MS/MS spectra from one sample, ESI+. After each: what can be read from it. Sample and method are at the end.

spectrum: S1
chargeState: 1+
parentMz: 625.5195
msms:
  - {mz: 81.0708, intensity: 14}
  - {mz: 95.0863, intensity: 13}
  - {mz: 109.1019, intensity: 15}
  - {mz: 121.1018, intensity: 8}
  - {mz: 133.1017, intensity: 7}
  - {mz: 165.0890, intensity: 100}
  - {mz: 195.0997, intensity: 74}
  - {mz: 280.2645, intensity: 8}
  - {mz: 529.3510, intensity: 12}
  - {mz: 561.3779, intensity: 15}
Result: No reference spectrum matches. No confident formula. By mass alone: 133.1017 C10H13+, 121.1018 C9H13+, 109.1019 C8H13+, 95.0863 C7H11+, 81.0708 C6H9+. Eluted at 7.9 min.

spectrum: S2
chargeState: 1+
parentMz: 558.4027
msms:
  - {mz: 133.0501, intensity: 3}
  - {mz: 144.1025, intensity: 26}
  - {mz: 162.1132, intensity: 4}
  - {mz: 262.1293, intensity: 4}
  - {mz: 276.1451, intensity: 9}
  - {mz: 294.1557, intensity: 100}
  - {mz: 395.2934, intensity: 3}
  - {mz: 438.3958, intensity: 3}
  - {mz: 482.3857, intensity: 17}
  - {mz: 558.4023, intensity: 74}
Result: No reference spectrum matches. Candidate ion formulas, none certain: C30H56NO8+ (score 0.77, explains 93%). Assuming C30H56NO8+: fragment formulas: 482.3857 C28H52NO5+, 294.1557 C12H24NO7+, 276.1451 C12H22NO6+, 144.1025 C7H14NO2+. Eluted at 7.7 min.

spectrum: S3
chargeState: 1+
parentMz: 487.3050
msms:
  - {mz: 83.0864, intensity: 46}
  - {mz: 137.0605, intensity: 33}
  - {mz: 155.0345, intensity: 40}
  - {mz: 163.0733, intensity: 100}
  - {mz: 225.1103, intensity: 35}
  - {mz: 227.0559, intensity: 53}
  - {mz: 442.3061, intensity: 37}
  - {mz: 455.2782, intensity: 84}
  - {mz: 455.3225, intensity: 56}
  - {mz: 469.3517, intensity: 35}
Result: Tentative composition C27H44NaO6+. Confidence 0.87. Eluted at 7.9 min.
Ranked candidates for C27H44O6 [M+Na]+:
  34% Ecdysone, CC(C(O)CCC(C)(C)O)C1CCC2(O)C3=CC(=O)C4CC(O)C(O)CC4(C)C3CCC12C
  6% Periplocoside N, CC1OC(OC(C)C2(O)CCC3C4CC=C5CC(O)CCC5(C)C4CCC32C)CC(O)C1O
  5% 2-Deoxy-20-hydroxyecdysone, CC(C)(O)CCC(O)C(C)(O)C1CCC2(O)C3=CC(=O)C4CC(O)CCC4(C)C3CCC12C
  4% CC1OC(OC(C)C2CCC3(O)C4CC=C5CC(O)CCC5(C)C4CCC23C)CC(O)C1O
  51% none of these
Assigned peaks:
  83.0864 = C6H11+
  137.0605 = C8H9O2+
  155.0345 = C7H7O4+
  163.0733 = C8H12NaO2+
  225.1103 = C10H18NaO4+
  227.0559 = C10H11O6+
  442.3061 = C26H43NaO4+•
  455.2782 = C26H40NaO5+ loss of CH4O

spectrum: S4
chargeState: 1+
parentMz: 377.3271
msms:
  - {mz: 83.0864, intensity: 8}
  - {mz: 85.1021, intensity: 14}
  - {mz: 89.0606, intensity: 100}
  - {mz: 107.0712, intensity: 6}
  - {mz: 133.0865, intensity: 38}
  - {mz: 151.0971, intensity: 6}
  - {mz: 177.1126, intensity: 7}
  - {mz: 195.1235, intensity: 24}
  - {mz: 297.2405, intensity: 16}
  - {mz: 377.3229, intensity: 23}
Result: Tentatively 2-[2-[2-(2-tridecoxyethoxy)ethoxy]ethoxy]ethanol, CCCCCCCCCCCCCOCCOCCOCCOCCO or a related isomer (C21H44O5, [M+H]+). Likely class: Organooxygen compounds. Confidence 0.60. Eluted at 7.9 min.
Ranked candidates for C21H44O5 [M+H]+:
  60% 2-[2-[2-(2-tridecoxyethoxy)ethoxy]ethoxy]ethanol, CCCCCCCCCCCCCOCCOCCOCCOCCO
  40% none of these
Assigned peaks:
  83.0864 = C6H11+
  85.1021 = C6H13+
  107.0712 = C4H11O3+
  151.0971 = C6H15O4+
  195.1235 = C8H19O5+ loss of C13H26

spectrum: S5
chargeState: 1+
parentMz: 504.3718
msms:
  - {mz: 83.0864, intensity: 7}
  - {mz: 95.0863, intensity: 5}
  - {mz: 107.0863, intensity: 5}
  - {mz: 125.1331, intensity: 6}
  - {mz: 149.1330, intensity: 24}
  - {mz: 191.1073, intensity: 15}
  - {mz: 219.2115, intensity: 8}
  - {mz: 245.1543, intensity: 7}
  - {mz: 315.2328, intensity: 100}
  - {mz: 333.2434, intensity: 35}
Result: Likely formula C30H46O5 ([M+NH4]+, ion C30H50NO5+). Confidence 0.88. Eluted at 7.9 min.
Assigned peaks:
  83.0864 = C6H11+
  95.0863 = C7H11+
  107.0863 = C8H11+
  125.1331 = C9H17+
  149.1330 = C11H17+
  191.1073 = C12H15O2+
  219.2115 = C16H27+
  245.1543 = C16H21O2+
  315.2328 = C21H31O2+ loss of C9H19NO3
  333.2434 = C21H33O3+ loss of C9H17NO2

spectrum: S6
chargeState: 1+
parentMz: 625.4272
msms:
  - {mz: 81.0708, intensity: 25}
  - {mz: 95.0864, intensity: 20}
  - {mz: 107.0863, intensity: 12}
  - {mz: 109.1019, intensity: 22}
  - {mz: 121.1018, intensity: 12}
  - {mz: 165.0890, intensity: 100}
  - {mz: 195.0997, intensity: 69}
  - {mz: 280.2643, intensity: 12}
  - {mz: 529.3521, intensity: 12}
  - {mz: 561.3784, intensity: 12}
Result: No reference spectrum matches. No confident formula. By mass alone: 121.1018 C9H13+, 109.1019 C8H13+, 107.0863 C8H11+, 95.0864 C7H11+, 81.0708 C6H9+. Eluted at 7.9 min.

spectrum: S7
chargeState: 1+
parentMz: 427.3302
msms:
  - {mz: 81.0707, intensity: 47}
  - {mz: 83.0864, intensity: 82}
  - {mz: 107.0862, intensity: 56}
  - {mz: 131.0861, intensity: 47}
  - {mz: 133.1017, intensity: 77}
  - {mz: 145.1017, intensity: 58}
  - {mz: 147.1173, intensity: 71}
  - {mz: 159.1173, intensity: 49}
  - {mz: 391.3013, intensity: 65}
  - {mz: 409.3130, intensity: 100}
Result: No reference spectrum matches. No confident formula. By mass alone: 159.1173 C12H15+, 147.1173 C11H15+, 145.1017 C11H13+, 133.1017 C10H13+, 131.0861 C10H11+, 107.0862 C8H11+, 83.0864 C6H11+, 81.0707 C6H9+. Eluted at 7.8 min.

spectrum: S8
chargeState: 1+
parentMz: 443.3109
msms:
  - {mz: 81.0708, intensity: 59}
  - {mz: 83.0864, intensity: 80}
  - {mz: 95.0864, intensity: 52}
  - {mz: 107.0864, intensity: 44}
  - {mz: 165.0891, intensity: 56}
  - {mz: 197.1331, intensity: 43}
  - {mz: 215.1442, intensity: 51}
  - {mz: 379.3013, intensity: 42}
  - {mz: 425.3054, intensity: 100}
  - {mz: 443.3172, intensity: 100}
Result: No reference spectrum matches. No confident formula. By mass alone: 107.0864 C8H11+, 95.0864 C7H11+, 83.0864 C6H11+, 81.0708 C6H9+. Eluted at 8.0 min.

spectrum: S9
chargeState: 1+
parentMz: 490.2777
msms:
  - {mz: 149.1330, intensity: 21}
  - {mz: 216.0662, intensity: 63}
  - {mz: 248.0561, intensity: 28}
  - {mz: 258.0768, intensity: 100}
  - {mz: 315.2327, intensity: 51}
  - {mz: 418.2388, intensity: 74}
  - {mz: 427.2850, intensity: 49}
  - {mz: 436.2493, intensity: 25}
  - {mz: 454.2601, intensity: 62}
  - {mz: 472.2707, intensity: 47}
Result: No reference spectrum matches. Candidate ion formulas, none certain: C25H41NNaO7+ (score 0.28, explains 96%); C20H45NO10P+ (score 0.17, explains 96%). By mass alone: 149.1330 C11H17+. Eluted at 7.9 min.

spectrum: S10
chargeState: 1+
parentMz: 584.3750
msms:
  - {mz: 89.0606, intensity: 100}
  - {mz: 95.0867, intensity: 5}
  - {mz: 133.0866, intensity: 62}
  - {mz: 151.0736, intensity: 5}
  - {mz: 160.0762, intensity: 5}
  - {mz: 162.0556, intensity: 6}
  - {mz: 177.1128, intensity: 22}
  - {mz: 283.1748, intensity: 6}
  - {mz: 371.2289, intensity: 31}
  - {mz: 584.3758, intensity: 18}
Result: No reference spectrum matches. No confident formula. By mass alone: 133.0866 C6H13O3+, 89.0606 C4H9O2+. Possible markers: 133.0866 (polyethylene glycol unit), 89.0606 (polyethylene glycol unit). Eluted at 7.9 min.

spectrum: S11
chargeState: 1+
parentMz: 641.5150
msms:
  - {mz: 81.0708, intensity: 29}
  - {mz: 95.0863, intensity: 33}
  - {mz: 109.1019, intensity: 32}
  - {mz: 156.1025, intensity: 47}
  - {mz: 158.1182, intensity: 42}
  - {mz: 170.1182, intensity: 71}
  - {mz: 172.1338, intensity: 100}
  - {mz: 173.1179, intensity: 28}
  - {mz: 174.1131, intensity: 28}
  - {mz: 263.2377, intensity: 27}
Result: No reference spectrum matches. Candidate ion formulas, none certain: C36H69N2O7+ (score 0.25, explains 96%). By mass alone: 158.1182 C8H16NO2+, 156.1025 C8H14NO2+, 109.1019 C8H13+, 95.0863 C7H11+, 81.0708 C6H9+. Eluted at 7.8 min.

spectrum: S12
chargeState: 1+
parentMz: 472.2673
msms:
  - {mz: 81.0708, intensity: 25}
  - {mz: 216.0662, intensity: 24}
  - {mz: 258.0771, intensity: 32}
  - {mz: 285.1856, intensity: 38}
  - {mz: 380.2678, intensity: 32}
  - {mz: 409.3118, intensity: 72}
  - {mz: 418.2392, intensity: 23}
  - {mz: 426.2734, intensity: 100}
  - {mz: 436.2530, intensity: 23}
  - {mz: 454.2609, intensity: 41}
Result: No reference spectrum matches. No confident formula. By mass alone: 81.0708 C6H9+. Eluted at 7.8 min.

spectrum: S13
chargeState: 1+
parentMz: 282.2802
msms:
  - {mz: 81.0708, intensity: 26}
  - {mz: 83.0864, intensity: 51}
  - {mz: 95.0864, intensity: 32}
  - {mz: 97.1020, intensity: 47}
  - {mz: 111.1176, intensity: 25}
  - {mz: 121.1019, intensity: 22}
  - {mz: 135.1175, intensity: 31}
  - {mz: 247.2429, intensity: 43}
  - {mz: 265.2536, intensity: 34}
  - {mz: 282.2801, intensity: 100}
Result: Tentatively the lipid FA 18:1 amide (C18H35NO, [M+H]+). Confidence 0.52. Eluted at 8.0 min.
Assigned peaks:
  81.0708 = C6H9+
  83.0864 = C6H11+ loss of C12H25NO
  95.0864 = C7H11+ loss of C11H25NO
  97.1020 = C7H13+ loss of C11H23NO
  111.1176 = C8H15+ loss of C10H21NO
  121.1019 = C9H13+ loss of C9H23NO
  135.1175 = C10H15+ loss of C8H21NO
  247.2429 = C18H31+ loss of H2O + NH3
  265.2536 = C18H33O+ loss of NH3
  282.2801 = C18H36NO+ precursor

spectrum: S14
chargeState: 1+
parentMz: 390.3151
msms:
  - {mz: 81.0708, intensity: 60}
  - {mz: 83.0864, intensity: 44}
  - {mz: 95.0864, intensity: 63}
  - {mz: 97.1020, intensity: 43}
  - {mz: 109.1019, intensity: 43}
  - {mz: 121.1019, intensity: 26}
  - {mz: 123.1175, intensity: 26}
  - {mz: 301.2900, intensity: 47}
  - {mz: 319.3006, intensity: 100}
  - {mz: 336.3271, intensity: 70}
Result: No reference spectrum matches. No confident formula. By mass alone: 123.1175 C9H15+, 121.1019 C9H13+, 109.1019 C8H13+, 97.1020 C7H13+, 95.0864 C7H11+, 83.0864 C6H11+, 81.0708 C6H9+. Eluted at 7.9 min.

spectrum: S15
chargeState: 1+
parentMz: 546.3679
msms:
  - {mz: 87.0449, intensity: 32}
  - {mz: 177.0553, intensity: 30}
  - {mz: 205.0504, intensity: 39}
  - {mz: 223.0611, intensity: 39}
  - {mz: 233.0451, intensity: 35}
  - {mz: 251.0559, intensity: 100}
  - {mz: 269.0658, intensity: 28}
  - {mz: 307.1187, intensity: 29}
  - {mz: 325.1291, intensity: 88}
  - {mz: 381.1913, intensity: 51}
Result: Likely formula C28H48O9 ([M+NH4]+, ion C28H52NO9+). Confidence 0.80. Eluted at 7.8 min.
Assigned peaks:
  87.0449 = C4H7O2+
  177.0553 = C10H9O3+
  205.0504 = C11H9O4+
  223.0611 = C11H11O5+
  233.0451 = C12H9O5+
  251.0559 = C12H11O6+

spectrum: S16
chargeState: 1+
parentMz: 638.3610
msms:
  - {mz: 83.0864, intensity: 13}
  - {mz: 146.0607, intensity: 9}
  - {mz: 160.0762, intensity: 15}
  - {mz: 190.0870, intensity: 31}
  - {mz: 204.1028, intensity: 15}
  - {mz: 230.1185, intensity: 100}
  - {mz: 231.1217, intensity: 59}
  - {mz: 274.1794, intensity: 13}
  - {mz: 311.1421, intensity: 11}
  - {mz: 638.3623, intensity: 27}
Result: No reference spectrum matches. Candidate ion formulas, none certain: C39H48N3O5+ (score 0.31, explains 96%). By mass alone: 83.0864 C6H11+. Eluted at 7.9 min.

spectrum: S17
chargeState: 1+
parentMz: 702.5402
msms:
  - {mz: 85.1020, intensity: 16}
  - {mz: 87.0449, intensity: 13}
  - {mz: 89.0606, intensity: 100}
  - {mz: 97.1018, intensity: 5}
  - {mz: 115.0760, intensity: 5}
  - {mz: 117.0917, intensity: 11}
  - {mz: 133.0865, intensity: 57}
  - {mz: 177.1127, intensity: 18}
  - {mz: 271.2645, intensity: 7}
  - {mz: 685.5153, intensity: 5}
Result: Likely formula C35H72O12 ([M+NH4]+, ion C35H76NO12+). Confidence 0.79. Eluted at 7.8 min.
Ranked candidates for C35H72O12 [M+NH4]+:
  47% CCCCCCCCCCCCCOCCOCCOCCOCCOCCOCCOCCOCCOCCOCCOCCO
  4% CC(C)CCCCCCCCCCOCCOCCOCCOCCOCCOCCOCCOCCOCCOCCOCCO
  49% none of these
Assigned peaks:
  85.1020 = C6H13+
  87.0449 = C4H7O2+
  89.0606 = C4H9O2+
  97.1018 = C7H13+
  115.0760 = C6H11O2+
  117.0917 = C6H13O2+
  133.0865 = C6H13O3+
  177.1127 = C8H17O4+
  271.2645 = C17H35O2+
  685.5153 = C35H73O12+ loss of NH3

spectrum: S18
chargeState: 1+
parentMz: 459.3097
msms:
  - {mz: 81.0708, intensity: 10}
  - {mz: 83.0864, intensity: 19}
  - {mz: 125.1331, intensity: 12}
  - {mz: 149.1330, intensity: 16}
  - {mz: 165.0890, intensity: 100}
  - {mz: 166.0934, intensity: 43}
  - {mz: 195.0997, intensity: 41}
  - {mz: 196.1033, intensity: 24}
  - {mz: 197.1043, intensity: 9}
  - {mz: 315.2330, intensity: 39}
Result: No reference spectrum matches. No confident formula. By mass alone: 149.1330 C11H17+, 125.1331 C9H17+, 83.0864 C6H11+, 81.0708 C6H9+. Eluted at 8.0 min.

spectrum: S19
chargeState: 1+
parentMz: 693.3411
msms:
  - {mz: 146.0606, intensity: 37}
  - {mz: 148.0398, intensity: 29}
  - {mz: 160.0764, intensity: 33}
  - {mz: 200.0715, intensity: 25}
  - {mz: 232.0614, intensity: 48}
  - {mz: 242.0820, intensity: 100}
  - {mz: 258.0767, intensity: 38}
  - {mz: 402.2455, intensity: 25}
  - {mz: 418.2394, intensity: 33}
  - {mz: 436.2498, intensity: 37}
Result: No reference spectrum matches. Candidate ion formulas, none certain: C38H49N2O10+ (score 0.21, explains 96%). Eluted at 7.8 min.

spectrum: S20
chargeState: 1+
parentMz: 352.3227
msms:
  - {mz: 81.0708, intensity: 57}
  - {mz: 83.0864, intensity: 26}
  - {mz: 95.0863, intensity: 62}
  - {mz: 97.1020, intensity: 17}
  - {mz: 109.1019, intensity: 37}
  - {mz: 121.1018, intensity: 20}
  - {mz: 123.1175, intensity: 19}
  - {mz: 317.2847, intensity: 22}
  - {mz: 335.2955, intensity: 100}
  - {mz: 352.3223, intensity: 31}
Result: Tentatively the lipid FA 22:3 (C22H38O2, [M+NH4]+). Confidence 0.55. Eluted at 7.8 min.
Assigned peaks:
  81.0708 = C6H9+
  83.0864 = C6H11+
  95.0863 = C7H11+
  97.1020 = C7H13+
  109.1019 = C8H13+
  121.1018 = C9H13+
  123.1175 = C9H15+
  317.2847 = C22H37O+ loss of H2O + NH3
  335.2955 = C22H39O2+ loss of NH3
  352.3223 = C22H42NO2+ precursor

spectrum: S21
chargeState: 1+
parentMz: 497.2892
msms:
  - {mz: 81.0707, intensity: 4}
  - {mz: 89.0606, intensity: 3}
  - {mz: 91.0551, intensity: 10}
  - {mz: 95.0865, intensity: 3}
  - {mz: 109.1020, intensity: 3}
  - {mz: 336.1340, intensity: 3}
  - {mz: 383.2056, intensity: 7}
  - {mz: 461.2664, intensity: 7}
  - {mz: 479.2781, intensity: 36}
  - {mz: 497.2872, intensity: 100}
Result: Tentative composition C28H42NaO6+. Confidence 0.89. Eluted at 7.7 min.
Assigned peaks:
  81.0707 = C6H9+
  91.0551 = C7H7+
  95.0865 = C7H11+
  109.1020 = C8H13+
  479.2781 = C28H40NaO5+ loss of H2O
  497.2872 = C28H42NaO6+ precursor

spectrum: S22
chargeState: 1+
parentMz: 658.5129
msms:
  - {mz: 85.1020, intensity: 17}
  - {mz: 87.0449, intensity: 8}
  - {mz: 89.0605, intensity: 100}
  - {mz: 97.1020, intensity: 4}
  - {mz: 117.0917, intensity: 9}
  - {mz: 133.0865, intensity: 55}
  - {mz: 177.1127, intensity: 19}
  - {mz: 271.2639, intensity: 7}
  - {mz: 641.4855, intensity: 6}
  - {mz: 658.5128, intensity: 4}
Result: Tentatively C13-Alcohol-10-ethoxylate, CCCCCCCCCCCCCOCCOCCOCCOCCOCCOCCOCCOCCOCCOCCO or a related isomer (C33H68O11, [M+NH4]+). Likely class: Organooxygen compounds. Confidence 0.52. Eluted at 7.8 min.
Ranked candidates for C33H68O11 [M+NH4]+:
  36% C13-Alcohol-10-ethoxylate, CCCCCCCCCCCCCOCCOCCOCCOCCOCCOCCOCCOCCOCCOCCO
  5% CC(C)CCCCCCCCCCOCCOCCOCCOCCOCCOCCOCCOCCOCCOCCO
  59% none of these
Assigned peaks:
  85.1020 = C6H13+
  87.0449 = C4H7O2+
  89.0605 = C4H9O2+
  97.1020 = C7H13+
  117.0917 = C6H13O2+
  133.0865 = C6H13O3+
  177.1127 = C8H17O4+
  271.2639 = C17H35O2+
  641.4855 = C33H69O11+ loss of NH3
  658.5128 = C33H72NO11+ precursor

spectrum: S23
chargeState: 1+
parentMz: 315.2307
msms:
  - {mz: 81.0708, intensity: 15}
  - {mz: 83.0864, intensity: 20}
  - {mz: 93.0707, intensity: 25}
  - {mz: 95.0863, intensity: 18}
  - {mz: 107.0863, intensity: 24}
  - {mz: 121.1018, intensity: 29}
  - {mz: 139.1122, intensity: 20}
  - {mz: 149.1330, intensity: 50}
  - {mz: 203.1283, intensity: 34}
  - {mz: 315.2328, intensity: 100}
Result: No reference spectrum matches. No confident formula. By mass alone: 149.1330 C11H17+, 139.1122 C9H15O+, 121.1018 C9H13+, 107.0863 C8H11+, 95.0863 C7H11+, 93.0707 C7H9+, 83.0864 C6H11+, 81.0708 C6H9+. Eluted at 7.9 min.

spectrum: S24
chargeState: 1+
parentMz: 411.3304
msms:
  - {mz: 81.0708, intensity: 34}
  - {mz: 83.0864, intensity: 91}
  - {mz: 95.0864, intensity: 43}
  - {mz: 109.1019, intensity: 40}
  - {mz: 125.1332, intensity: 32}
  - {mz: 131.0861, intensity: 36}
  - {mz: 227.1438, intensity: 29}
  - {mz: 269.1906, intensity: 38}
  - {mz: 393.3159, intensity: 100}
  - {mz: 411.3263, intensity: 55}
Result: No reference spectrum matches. No confident formula. By mass alone: 131.0861 C10H11+, 125.1332 C9H17+, 109.1019 C8H13+, 95.0864 C7H11+, 83.0864 C6H11+, 81.0708 C6H9+. Eluted at 7.7 min.

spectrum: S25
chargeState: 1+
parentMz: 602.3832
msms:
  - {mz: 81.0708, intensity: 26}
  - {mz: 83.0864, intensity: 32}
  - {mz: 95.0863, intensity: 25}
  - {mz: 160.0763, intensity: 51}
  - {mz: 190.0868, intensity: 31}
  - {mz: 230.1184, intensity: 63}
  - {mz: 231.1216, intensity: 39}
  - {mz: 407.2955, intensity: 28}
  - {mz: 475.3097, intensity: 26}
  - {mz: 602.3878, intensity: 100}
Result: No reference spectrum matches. Candidate ion formulas, none certain: C33H52N3O7+ (score 0.29, explains 96%). By mass alone: 95.0863 C7H11+, 83.0864 C6H11+, 81.0708 C6H9+. Eluted at 7.9 min.

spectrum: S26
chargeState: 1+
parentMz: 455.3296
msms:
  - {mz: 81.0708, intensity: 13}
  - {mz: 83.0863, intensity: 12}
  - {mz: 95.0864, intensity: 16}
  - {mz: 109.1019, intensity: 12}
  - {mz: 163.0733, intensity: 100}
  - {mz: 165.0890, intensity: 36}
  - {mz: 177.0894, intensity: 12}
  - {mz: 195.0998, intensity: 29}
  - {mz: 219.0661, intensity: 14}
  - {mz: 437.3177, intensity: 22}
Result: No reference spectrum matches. No confident formula. By mass alone: 109.1019 C8H13+, 95.0864 C7H11+, 83.0863 C6H11+, 81.0708 C6H9+. Eluted at 7.8 min.

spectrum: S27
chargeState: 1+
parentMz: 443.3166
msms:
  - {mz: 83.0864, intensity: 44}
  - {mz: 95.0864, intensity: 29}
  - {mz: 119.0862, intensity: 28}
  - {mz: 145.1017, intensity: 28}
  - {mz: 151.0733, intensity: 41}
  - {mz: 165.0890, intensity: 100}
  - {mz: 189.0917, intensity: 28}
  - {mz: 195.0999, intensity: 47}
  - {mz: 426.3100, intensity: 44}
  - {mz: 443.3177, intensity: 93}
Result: Tentative composition C28H43O4+. Confidence 0.77. Eluted at 7.9 min.
Assigned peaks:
  83.0864 = C6H11+
  95.0864 = C7H11+
  119.0862 = C9H11+
  145.1017 = C11H13+
  189.0917 = C12H13O2+
  443.3177 = C28H43O4+ precursor

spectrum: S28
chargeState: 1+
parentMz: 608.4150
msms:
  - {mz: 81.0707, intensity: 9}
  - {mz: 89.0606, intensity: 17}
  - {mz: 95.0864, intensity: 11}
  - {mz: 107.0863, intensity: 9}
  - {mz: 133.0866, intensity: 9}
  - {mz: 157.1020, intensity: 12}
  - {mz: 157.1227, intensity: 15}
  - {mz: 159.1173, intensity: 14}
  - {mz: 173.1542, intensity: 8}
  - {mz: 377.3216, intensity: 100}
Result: Likely formula C34H54O8 ([M+NH4]+, ion C34H58NO8+). Some main peaks are unassigned, so the spectrum may be mixed. Eluted at 7.8 min.

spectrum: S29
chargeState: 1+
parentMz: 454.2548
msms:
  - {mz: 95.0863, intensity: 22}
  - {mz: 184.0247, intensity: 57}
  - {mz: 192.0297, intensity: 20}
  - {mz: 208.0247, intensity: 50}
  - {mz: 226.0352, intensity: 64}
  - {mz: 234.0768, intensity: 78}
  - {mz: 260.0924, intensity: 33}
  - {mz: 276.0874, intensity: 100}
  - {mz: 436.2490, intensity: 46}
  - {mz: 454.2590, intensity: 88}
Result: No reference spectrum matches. No confident formula. By mass alone: 95.0863 C7H11+. Eluted at 7.7 min.

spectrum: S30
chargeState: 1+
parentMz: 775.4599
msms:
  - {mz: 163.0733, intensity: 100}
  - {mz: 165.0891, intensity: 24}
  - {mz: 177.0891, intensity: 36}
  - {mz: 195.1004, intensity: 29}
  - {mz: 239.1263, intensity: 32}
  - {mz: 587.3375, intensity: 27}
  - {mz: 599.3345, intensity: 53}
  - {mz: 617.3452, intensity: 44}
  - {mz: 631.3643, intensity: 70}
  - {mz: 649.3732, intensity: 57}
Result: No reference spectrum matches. No confident formula. Eluted at 8.0 min.

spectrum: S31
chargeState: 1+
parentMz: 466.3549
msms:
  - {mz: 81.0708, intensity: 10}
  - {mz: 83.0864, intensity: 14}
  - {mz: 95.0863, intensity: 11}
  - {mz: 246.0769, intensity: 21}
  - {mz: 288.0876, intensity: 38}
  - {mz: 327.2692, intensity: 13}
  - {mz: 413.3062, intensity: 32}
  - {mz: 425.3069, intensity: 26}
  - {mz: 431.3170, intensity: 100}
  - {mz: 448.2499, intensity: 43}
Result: Tentative composition C27H48NO5+. Likely class: Steroids and steroid derivatives. Confidence 0.86. Eluted at 7.7 min.
Assigned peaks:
  81.0708 = C6H9+
  83.0864 = C6H11+
  95.0863 = C7H11+
  413.3062 = C27H41O3+ loss of 2 H2O + NH3
  431.3170 = C27H43O4+ loss of H2O + NH3

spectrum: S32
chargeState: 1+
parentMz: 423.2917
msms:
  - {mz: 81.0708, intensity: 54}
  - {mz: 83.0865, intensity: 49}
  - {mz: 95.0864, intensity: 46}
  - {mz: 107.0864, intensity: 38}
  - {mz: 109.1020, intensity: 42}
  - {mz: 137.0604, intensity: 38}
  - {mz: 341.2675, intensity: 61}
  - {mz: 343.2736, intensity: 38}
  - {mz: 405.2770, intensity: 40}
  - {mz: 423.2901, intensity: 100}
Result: Tentative composition C28H39O3+. Confidence 0.58. Eluted at 7.9 min.
Assigned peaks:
  81.0708 = C6H9+
  83.0865 = C6H11+
  95.0864 = C7H11+
  107.0864 = C8H11+
  109.1020 = C8H13+
  137.0604 = C8H9O2+
  423.2901 = C28H39O3+ precursor

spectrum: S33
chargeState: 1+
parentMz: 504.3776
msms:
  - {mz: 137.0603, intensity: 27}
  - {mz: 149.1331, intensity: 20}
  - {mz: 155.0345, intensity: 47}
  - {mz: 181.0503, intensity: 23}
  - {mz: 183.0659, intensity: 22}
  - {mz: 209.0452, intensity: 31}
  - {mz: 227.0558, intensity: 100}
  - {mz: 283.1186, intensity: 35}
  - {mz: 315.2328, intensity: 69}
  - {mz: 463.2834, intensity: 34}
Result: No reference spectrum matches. No confident formula. By mass alone: 149.1331 C11H17+. Eluted at 7.9 min.

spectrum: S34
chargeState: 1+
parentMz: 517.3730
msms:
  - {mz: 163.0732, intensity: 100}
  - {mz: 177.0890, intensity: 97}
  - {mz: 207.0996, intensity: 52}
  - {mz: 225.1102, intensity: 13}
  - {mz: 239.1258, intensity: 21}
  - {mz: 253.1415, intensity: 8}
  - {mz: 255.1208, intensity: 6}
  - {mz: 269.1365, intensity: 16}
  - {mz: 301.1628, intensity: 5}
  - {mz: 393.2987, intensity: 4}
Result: Tentative composition C26H54NaO8+. Another ion of the same compound would help confirm this. Confidence 0.68. Eluted at 7.8 min.
Assigned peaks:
  301.1628 = C13H26NaO6+

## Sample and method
The study covers: Epicoccum, Bacillus
MS platform: Q Exactive
Study design: Crude extracts of fungal and bacterial strains isolated from citrus trees under high citrus greening (HLB) pressure were profiled by LC-MS. All strains inhibited Liberibacter crescens in vitro. The design has no replicated comparison groups.
Preparation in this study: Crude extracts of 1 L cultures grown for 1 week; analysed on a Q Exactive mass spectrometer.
Time: 1 week
Setting: light
Material: crude extract of culture
Data set: Florida Citrus Strains crude extracts - 02212020
Keywords: citrus
Accession: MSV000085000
